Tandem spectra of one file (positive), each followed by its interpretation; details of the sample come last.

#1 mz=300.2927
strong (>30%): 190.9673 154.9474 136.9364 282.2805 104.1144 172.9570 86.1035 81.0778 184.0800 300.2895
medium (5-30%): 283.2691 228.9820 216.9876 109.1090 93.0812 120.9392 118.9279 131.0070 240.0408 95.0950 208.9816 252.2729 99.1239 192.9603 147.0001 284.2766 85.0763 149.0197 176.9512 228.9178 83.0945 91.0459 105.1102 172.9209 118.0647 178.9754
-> Precursor loses NH3 to 283.2691. It comes off at 210 s.

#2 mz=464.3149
strong (>30%): 292.3038 [C20H38N+] 98.9916
medium (5-30%): 464.3172 [C23H47NO6P+ precursor] 310.3132 [C20H40NO+] 84.0887 95.0926 293.3065 81.0783 390.2839 155.0173 85.0357 110.1017 98.1032 117.0022 124.0254 184.0758 86.1020 83.0945
weak (<5%): 95.0666 446.3051 [C23H45NO5P+ loss of H2O] 121.1029 [C9H13+] 100.0839 79.0642 125.0152 82.0716 104.1133 293.2693 190.9673 332.7709 93.0747 172.9588 327.2965 144.1019 179.1942 215.9689 232.9960
-> Probably LPE O-18:2, C23H46NO6P, as [M+H]+. It comes off at 189 s.

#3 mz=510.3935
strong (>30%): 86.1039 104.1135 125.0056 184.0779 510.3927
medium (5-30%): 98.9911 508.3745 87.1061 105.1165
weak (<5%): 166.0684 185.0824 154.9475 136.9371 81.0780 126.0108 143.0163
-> The ion is C26H57NO6P+. Much of the strong signal is not assigned to this ion. It comes off at 201 s.

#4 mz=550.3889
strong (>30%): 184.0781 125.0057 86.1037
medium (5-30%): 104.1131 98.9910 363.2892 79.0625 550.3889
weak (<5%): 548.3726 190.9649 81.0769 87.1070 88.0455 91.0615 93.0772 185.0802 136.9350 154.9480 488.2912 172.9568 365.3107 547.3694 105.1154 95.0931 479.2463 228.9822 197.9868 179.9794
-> Likely formula C28H56NO7P ([M+H]+, ion C28H57NO7P+). Much of the strong signal is not assigned to this ion. It comes off at 202 s.

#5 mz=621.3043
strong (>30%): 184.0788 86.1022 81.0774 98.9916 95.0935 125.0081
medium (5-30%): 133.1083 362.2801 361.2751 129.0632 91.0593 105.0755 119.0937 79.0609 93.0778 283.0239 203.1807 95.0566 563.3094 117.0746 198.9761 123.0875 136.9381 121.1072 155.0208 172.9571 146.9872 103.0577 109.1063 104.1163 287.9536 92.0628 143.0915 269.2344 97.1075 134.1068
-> Ion formula probably C29H50O12P+. This scan alone may not settle the call. Much of the strong signal is not assigned to this ion. It comes off at 203 s.

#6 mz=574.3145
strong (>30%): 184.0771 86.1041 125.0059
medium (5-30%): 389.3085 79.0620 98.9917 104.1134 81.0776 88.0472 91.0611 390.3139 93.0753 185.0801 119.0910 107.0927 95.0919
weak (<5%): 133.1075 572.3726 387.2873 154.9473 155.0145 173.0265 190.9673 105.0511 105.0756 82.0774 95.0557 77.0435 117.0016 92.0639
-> Ion formula probably C28H49NO9P+. It comes off at 201 s.

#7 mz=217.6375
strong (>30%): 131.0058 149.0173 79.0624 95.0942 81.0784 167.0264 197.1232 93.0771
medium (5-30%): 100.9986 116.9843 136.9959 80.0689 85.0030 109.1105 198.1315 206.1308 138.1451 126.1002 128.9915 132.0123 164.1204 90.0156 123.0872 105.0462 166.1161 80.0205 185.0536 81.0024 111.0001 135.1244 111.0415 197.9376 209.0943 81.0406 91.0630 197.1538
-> No confident match or formula. It comes off at 212 s.

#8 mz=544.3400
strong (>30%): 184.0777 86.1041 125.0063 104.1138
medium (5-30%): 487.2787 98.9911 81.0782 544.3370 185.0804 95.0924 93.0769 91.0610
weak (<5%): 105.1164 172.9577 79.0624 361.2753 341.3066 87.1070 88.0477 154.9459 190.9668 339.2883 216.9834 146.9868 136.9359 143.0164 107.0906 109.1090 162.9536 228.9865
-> Likely formula C28H50NO7P ([M+H]+, ion C28H51NO7P+). Much of the strong signal is not assigned to this ion. It comes off at 199 s.

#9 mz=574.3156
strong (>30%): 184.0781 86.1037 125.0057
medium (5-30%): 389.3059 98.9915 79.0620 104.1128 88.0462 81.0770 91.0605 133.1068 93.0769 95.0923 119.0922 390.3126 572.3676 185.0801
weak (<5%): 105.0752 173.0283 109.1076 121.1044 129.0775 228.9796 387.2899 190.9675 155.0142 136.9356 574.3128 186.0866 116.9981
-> Ion formula probably C28H49NO9P+. This scan alone may not settle the call. It comes off at 202 s.

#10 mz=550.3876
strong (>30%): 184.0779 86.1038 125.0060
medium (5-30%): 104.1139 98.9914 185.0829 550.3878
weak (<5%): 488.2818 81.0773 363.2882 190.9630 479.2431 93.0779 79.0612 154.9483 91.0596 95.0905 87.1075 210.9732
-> Likely formula C28H56NO7P ([M+H]+, ion C28H57NO7P+). Much of the strong signal is not assigned to this ion. It comes off at 199 s.

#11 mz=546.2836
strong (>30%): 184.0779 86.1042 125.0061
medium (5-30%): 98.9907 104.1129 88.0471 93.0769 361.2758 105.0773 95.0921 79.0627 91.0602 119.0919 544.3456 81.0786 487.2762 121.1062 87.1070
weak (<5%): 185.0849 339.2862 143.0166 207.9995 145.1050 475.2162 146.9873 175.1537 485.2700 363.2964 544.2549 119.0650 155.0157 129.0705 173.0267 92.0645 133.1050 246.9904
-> Ion formula probably C26H45NO9P+. This spectrum alone may not be enough to confirm it. Much of the strong signal is not assigned to this ion. It comes off at 209 s.

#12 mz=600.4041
strong (>30%): 184.0782 [C12H10NO+] 125.0061 86.1038
medium (5-30%): 185.0822 98.9914
weak (<5%): 104.1138 143.0142 95.0919 600.4062 [C32H59NO7P+ precursor]
-> Ion formula probably C32H59NO7P+. Class: Glycerophospholipids. It comes off at 198 s.

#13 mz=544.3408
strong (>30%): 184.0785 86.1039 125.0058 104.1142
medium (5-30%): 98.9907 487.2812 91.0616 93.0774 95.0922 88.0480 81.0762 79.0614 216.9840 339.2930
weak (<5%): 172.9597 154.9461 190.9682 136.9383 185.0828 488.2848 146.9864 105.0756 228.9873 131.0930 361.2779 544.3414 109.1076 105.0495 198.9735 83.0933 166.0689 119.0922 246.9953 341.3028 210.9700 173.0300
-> The ion is C28H51NO7P+. Much of the strong signal is not assigned to this ion. It comes off at 198 s.

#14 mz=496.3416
strong (>30%): 184.0782 [C12H10NO+] 125.0058 86.1042
medium (5-30%): 104.1131 496.3360
weak (<5%): 154.9463 98.9904 185.0813 172.9626 79.0643 294.3211 87.1087 126.0105 190.9623 109.1074 117.0059 136.9396
-> Ion formula probably C24H51NO7P+. This scan alone may not settle the call. It comes off at 209 s.

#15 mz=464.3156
strong (>30%): 292.3029 [C20H38N+] 464.3166 [C23H47NO6P+ precursor]
medium (5-30%): 310.3147 [C20H40NO+] 98.9914 293.3055 81.0775 84.0888 155.0151 95.0926 82.0718 446.3039 [C23H45NO5P+ loss of H2O] 83.0937 311.3174 390.2788 [C20H41NO4P+ loss of C3H6O2] 86.1055
weak (<5%): 109.1073 184.0778 [C12H10NO+] 97.1074 142.0361 110.1064 294.3117 136.0170 154.9517 79.0627 173.0007 93.0775 98.1111 112.1543 327.2868
-> Probably LPE O-18:2, C23H46NO6P, as [M+H]+. It comes off at 187 s.

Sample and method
Sample origin: Mus musculus
MS platform: impact
Study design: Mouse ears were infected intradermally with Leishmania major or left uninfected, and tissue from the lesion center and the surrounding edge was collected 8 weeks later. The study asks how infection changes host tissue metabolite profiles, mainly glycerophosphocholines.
Preparation in this study: Tissue homogenized in 50% methanol (aqueous) then 3:1 dichloromethane:methanol (organic); UHPLC C8 column, water/acetonitrile with 0.1% formic acid; Bruker Maxis Impact HD QTOF, positive mode, data-dependent MS/MS.
This injection: time: 8 weeks post-infection; extract: organic (dichloromethane:methanol 3:1); treatment: Leishmania major infection; material: ear tissue, lesion site or matched center
Dataset: Leishmania major ear infection Apr 2017
